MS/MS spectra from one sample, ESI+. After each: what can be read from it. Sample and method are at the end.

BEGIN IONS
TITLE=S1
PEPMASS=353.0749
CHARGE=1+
97.029 999 C5H5O2+
227.067 41
END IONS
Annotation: Likely nicotinate mononucleotide, O=C([O-])c1ccc[n+](C2OC(COP(=O)(O)O)C(O)C2O)c1 or a close isomer (C11H14NO9P, [M+NH4]+). Observed at 8.7 min.
Structure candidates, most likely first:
  nicotinate mononucleotide, O=C([O-])c1ccc[n+](C2OC(COP(=O)(O)O)C(O)C2O)c1 as [M+NH4]+ (0.32)
  CCOP(=O)(O)OC1C(CO)OC(n2ccc(=O)[nH]c2=O)C1O as [M+H]+ (0.03)
  something else (0.65)

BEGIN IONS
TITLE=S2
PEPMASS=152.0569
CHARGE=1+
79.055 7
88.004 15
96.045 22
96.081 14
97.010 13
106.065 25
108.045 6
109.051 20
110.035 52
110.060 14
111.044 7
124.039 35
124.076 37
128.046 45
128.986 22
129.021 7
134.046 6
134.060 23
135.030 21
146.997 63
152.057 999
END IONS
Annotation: Composition C5H6N5O+; not identified further. Observed at 8.9 min.

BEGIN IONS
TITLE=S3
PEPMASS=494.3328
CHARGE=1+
72.045 82 C3H6NO+
74.060 42 C3H8NO+
79.055 80 C6H7+
81.070 156 C6H9+
85.029 83 C4H5O2+
93.070 110 C7H9+
95.086 89 C7H11+
97.029 38
104.071 45 C4H10NO2+
107.086 39
121.102 36
135.117 40 C10H15+
149.133 72 C11H17+
206.103 76 C8H16NO5+
224.114 180 C8H18NO6+
278.248 82
296.258 119 C18H34NO2+
314.268 999 C18H36NO3+
447.347 82
458.311 40 C24H44NO7+ (2 H2O lost)
476.259 37
476.323 593 C24H46NO8+ (H2O lost)
END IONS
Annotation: Ion C24H48NO9+, likely [M+H]+ of C24H47NO9; structure open. Observed at 9.0 min.

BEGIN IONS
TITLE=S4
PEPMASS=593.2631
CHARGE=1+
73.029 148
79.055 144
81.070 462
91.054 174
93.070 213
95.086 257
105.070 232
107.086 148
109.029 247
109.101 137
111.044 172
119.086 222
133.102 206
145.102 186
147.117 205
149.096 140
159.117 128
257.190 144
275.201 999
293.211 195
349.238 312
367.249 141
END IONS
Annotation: Tentative formulas, best first: C27H45O12S+ 0.14. Small ions: 159.117 C12H15+, 147.117 C11H15+, 145.102 C11H13+, 133.102 C10H13+, 119.086 C9H11+, 109.101 C8H13+, 109.029 C6H5O2+, 107.086 C8H11+, 105.070 C8H9+, 95.086 C7H11+, 93.070 C7H9+, 91.054 C7H7+, 81.070 C6H9+, 79.055 C6H7+, 73.029 C3H5O2+. Observed at 9.2 min.

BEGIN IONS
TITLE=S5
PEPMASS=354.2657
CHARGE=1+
150.078 999 C6H8N5+
354.268 261 C21H32N5+ precursor
END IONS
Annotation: Ion C21H32N5+, likely [M]+ of C21H32N5; structure open. Observed at 9.7 min.
Structure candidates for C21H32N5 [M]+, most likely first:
  CC(C)=CCCC(C)=CCCC(C)=CCn1c[n+](C)c2ncnc(N)c21 (0.48)
  something else (0.52)

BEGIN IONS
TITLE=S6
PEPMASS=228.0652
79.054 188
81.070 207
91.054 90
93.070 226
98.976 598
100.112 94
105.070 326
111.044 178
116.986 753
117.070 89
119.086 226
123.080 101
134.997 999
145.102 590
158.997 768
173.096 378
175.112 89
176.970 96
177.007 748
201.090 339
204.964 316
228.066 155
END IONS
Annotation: Small ions: 119.086 C9H11+, 117.070 C9H9+, 111.044 C6H7O2+, 105.070 C8H9+, 93.070 C7H9+, 91.054 C7H7+, 81.070 C6H9+, 79.054 C6H7+. Observed at 9.8 min.

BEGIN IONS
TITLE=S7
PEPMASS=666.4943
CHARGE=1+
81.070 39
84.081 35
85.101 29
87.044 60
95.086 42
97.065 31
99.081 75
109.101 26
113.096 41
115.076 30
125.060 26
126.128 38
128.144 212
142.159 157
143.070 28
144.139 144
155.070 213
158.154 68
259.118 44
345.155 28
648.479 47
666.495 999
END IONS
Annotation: Tentative formulas, best first: C38H68NO8+ 0.86. Top candidate: [M+H]+ of C38H67NO8. Under C38H68NO8+: assigned ions: 345.155 C16H25O8+, 259.118 C12H19O6+, 158.154 C9H20NO+, 155.070 C8H11O3+, 144.139 C8H18NO+, 143.070 C7H11O3+, 142.159 C9H20N+, 128.144 C8H18N+, 126.128 C8H16N+, 125.060 C7H9O2+, 115.076 C6H11O2+, 113.096 C7H13O+, 109.101 C8H13+, 99.081 C6H11O+, 97.065 C6H9O+, 95.086 C7H11+, 87.044 C4H7O2+, 85.101 C6H13+, 84.081 C5H10N+, 81.070 C6H9+. Observed at 11.3 min.

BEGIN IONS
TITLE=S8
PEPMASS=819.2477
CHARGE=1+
127.036 31
177.018 47 C9H5O4+
177.055 37
195.065 49 C10H11O4+
199.000 32
217.048 336 C10H10NaO4+
233.079 35
241.048 207 C12H10NaO4+
259.058 101 C12H12NaO5+
277.068 46 C12H14NaO6+
285.073 157 C14H14NaO5+
303.084 999 C14H16NaO6+
321.095 209 C14H18NaO7+
345.095 40 C16H18NaO7+
363.105 93 C16H20NaO8+
407.132 44 C18H24NaO9+
521.143 160
539.153 406
583.180 179
601.191 42
625.190 86
819.249 702 C40H44NaO17+ precursor
END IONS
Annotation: Ion formula probably C40H44NaO17+. Observed at 11.3 min.

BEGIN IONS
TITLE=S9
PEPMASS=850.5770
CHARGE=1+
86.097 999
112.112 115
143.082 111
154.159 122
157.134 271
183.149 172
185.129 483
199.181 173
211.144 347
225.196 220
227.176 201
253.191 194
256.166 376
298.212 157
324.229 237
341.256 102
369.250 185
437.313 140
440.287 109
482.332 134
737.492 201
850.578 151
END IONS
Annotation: Small ions: 157.134 C8H17N2O+, 154.159 C10H20N+, 143.082 C6H11N2O2+, 112.112 C7H14N+, 86.097 C5H12N+. Observed at 11.3 min.

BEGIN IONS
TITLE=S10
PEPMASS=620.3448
72.081 978 C4H10N+
117.102 106 C5H13N2O+
120.044 110 C7H6NO+
136.076 999 C8H10NO+
146.060 192 C9H8NO+
171.149 152 C9H19N2O+
174.055 285 C10H8NO2+
188.107 120 C12H14NO+
190.122 82 C12H16NO+
199.144 118 C10H19N2O2+
214.123 194 C14H16NO+
235.144 643 C13H19N2O2+
242.118 116 C15H16NO2+
261.087 73 C13H13N2O4+
263.139 577 C14H19N2O3+
290.150 199 C15H20N3O3+
332.161 125 C17H22N3O4+
358.213 81 C20H28N3O3+
360.156 110 C18H22N3O5+
362.208 148 C19H28N3O4+
453.213 86 C24H29N4O5+
552.283 80 C29H38N5O6+ (C5H8 lost)
END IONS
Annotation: Ion C34H46N5O6+, likely [M+H]+ of C34H45N5O6; structure open. Likely class: Carboxylic acids and derivatives. Observed at 11.8 min.
Structure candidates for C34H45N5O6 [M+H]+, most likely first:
  C=CC(C)(C)Nc1ccccc1C(=O)CC1NC(=O)C(C(C)C)NC(=O)C(C(C)C)NC(=O)C(Cc2ccc(O)cc2)NC1=O (in silico) (0.12)
  something else (0.88)

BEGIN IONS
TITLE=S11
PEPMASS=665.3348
72.081 106 C4H10N+
86.097 999 C5H12N+
128.143 141 C8H18N+
142.159 564 C9H20N+
154.159 129 C10H20N+
185.165 167 C10H21N2O+
199.181 497 C11H23N2O+
213.160 219 C11H21N2O2+
227.176 520 C12H23N2O2+
253.228 80 C15H29N2O+
267.243 94 C16H31N2O+
281.222 73 C16H29N2O2+
295.238 88 C17H31N2O2+
326.244 153 C17H32N3O3+
340.260 164 C18H34N3O3+
439.328 133
453.345 78
507.391 77
552.413 173
559.272 187 C35H35N4O3+
619.293 166 C37H39N4O5+ (C2H6O lost)
665.342 88 C39H45N4O6+ precursor
END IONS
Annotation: Ion C39H45N4O6+, likely [M+H]+ of C39H44N4O6; structure open. Likely class: Tetrapyrroles and derivatives. A better scan would help confirm this. Observed at 12.5 min.

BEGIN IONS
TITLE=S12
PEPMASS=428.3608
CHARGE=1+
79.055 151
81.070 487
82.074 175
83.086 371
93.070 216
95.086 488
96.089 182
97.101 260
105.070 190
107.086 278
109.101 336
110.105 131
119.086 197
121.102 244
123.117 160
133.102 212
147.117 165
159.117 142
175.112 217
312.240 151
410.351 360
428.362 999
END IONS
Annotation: Composition C29H47O2+; not identified further. The selected precursor is its M+1 isotope peak. Observed at 12.5 min.

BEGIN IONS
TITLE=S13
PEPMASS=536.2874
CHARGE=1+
72.081 999 C4H10N+
117.102 117 C5H13N2O+
120.045 175 C7H6NO+
120.081 993 C8H10N+
132.045 39
146.060 291 C9H8NO+
163.087 92 C9H11N2O+
171.150 149 C9H19N2O+
174.055 396 C10H8NO2+
174.128 35
191.082 34
199.144 111 C10H19N2O2+
219.150 535 C13H19N2O+
245.093 39
247.145 466 C14H19N2O2+
275.118 57 C18H15N2O+
290.150 197 C15H20N3O3+
301.190 36
316.166 36
338.150 67 C19H20N3O3+
346.213 89 C19H28N3O3+
437.219 127 C24H29N4O4+ (C5H9NO lost)
END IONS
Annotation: Ion C29H38N5O5+, likely [M+H]+ of C29H37N5O5; structure open. Observed at 12.6 min.

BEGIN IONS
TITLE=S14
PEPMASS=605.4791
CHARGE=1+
71.086 93 C5H11+
79.055 227 C6H7+
81.070 258 C6H9+
91.054 202 C7H7+
93.070 245 C7H9+
95.086 297 C7H11+
105.070 160 C8H9+
107.086 195 C8H11+
109.101 98 C8H13+
119.086 212 C9H11+
121.101 97 C9H13+
131.086 109 C10H11+
133.101 222 C10H13+
135.117 89 C10H15+
145.101 91 C11H13+
147.117 99 C11H15+
149.096 93 C10H13O+
219.175 999 C15H23O+
275.201 252 C18H27O2+
313.274 442 C19H37O3+
349.239 109 C21H33O4+
587.468 342 C37H63O5+ (H2O lost)
END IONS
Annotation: Ion formula probably C37H65O6+. Observed at 14.5 min.

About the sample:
Sample origin: Solanum lycopersicum
MS platform: Q Exactive
Study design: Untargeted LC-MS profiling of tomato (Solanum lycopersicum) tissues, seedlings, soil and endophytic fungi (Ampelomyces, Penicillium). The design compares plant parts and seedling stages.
Run details: extract: moist swab (50% ethanol); material: Surface; method: Scherzo column, positive ESI, Q Exactive
Data set: Tomato Endophyte Positive Mode
Repository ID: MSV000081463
